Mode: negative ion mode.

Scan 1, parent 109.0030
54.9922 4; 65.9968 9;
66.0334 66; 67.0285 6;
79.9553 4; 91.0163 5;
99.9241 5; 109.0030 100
Ion formula probably C4HN2O2-. May be an in-source fragment. It comes off at 539 s. CE 30.

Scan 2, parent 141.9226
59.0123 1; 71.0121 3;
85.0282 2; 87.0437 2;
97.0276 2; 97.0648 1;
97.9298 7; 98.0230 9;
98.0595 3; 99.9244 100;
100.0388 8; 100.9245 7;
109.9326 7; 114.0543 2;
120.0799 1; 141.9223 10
Reads as inorganic or metal-containing ion. A better scan would help confirm this. The spectrum may be mixed. It comes off at 539 s. CE 30.

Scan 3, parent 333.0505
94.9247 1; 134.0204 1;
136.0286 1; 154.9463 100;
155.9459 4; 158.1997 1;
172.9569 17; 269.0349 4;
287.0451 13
Reads as inorganic or metal-containing ion. It comes off at 539 s. CE 30.

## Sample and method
Sample origin: Mus musculus
Mass spectrometer: Thermo Q Exactive Orbitrap
Sample metadata: strain: C57BL/6; material: kidney; time: day 21 after surgery; method: negative mode; treatment: sham surgery
Dataset: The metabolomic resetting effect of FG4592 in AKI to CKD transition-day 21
